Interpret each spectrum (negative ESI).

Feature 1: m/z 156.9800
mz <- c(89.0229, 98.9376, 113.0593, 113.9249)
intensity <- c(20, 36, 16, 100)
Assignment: Likely inorganic or metal-containing ion. (p = 0.80). Retention 36.0 min. Energy setting: 21.5.

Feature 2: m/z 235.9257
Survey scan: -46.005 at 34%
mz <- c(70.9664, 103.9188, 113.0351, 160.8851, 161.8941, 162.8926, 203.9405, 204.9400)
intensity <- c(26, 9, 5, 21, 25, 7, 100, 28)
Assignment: Likely inorganic or metal-containing ion. (p = 0.80). Retention 36.0 min. Energy setting: 21.5.

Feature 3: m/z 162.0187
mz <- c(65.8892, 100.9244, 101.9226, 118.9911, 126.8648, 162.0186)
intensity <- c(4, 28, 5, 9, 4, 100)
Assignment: Likely inorganic or metal-containing ion. (p = 0.65) The spectrum may be mixed. Retention 36.0 min. Energy setting: 21.5.

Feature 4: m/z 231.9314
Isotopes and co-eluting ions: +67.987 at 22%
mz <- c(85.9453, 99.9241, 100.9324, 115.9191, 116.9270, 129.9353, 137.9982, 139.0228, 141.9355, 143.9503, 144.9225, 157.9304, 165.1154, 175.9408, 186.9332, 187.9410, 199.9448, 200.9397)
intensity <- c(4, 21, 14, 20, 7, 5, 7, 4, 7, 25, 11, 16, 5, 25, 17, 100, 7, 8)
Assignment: Likely inorganic or metal-containing ion. (p = 0.80). Retention 36.0 min. Energy setting: 21.5.

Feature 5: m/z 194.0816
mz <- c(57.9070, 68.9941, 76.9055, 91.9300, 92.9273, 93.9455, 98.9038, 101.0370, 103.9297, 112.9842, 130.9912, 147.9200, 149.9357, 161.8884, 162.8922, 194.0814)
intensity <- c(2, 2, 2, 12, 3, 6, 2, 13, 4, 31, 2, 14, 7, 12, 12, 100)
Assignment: Likely inorganic or metal-containing ion. A better scan would help confirm this. (p = 0.78) The spectrum may be mixed. Retention 36.0 min. Energy setting: 21.5.

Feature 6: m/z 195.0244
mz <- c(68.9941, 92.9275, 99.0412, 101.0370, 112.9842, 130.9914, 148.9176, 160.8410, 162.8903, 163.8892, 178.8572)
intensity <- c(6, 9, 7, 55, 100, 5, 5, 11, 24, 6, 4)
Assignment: Likely inorganic or metal-containing ion. (p = 0.80) The spectrum may be mixed. Retention 36.0 min. Energy setting: 21.5.

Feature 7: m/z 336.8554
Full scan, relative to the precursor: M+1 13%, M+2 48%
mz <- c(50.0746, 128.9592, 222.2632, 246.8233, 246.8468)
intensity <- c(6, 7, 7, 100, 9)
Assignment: Likely inorganic or metal-containing ion. (p = 0.65). Retention 36.0 min. Energy setting: 21.5.

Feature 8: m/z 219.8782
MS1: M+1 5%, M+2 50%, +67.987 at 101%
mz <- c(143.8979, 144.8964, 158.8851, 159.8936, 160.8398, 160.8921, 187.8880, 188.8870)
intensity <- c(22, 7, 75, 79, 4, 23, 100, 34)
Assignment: Likely inorganic or metal-containing ion. (p = 0.80). Retention 36.0 min. Energy setting: 21.5.

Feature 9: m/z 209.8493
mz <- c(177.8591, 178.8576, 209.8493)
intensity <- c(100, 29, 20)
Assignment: Likely inorganic or metal-containing ion. (p = 0.80). Retention 36.0 min. Energy setting: 21.5.

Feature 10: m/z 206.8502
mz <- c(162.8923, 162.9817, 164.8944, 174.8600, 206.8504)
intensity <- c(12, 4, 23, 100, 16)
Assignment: Likely inorganic or metal-containing ion. (p = 0.80). Retention 36.0 min. Energy setting: 21.5.

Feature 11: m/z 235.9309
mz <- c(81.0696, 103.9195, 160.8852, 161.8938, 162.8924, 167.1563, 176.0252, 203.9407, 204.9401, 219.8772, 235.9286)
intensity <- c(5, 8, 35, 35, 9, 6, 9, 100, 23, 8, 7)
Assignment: Likely inorganic or metal-containing ion. (p = 0.80). Retention 36.1 min. Energy setting: 21.5.

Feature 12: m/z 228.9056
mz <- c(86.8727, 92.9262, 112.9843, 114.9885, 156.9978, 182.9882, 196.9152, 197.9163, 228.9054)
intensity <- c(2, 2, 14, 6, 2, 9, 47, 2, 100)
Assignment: Likely inorganic or metal-containing ion. (p = 0.80). Retention 36.1 min. Energy setting: 21.5.

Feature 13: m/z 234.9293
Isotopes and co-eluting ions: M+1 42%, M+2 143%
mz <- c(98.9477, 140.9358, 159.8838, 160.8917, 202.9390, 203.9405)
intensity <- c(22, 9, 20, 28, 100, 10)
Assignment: Likely inorganic or metal-containing ion. (p = 0.80). Retention 36.1 min. Energy setting: 21.5.

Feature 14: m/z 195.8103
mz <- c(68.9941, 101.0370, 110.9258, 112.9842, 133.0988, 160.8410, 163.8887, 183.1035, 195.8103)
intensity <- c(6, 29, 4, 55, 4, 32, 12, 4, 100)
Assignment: Likely inorganic or metal-containing ion. (p = 0.80). Retention 36.1 min. Energy setting: 21.5.

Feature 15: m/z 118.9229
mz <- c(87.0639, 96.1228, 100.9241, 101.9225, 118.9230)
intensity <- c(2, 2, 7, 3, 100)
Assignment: Likely inorganic or metal-containing ion. A better scan would help confirm this. (p = 0.78) The spectrum may be mixed. Retention 36.1 min. Energy setting: 21.5.

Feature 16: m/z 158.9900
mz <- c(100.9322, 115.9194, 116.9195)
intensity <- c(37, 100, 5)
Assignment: Likely inorganic or metal-containing ion. (p = 0.80) The spectrum may be mixed. Retention 36.1 min. Energy setting: 21.5.

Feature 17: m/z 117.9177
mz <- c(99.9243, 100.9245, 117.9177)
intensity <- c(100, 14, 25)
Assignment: Likely inorganic or metal-containing ion. A better scan would help confirm this. (p = 0.78) The spectrum may be mixed. Retention 36.1 min. Energy setting: 21.5.

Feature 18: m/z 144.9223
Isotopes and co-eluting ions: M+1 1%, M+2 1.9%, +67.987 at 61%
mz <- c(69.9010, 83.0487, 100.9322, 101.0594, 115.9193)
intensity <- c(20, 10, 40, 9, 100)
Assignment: Likely inorganic or metal-containing ion. (p = 0.80). Retention 36.1 min. Energy setting: 21.5.

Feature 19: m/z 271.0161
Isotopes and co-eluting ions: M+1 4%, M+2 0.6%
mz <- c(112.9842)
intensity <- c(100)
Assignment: Likely inorganic or metal-containing ion. (p = 0.80). Retention 36.1 min. Energy setting: 21.5.

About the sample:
Sample origin: Solanum lycopersicum
Mass spectrometer: Thermo Q Exactive Plus Orbitrap
Preparation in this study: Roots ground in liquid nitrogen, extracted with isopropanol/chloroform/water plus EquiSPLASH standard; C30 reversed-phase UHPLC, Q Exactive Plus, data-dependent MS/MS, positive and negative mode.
Treatment: hypoxia (48 h waterlogging)
Strain: Moneymaker
Material: roots
Extract: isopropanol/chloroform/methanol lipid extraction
Method: C30 reversed phase, negative mode
Data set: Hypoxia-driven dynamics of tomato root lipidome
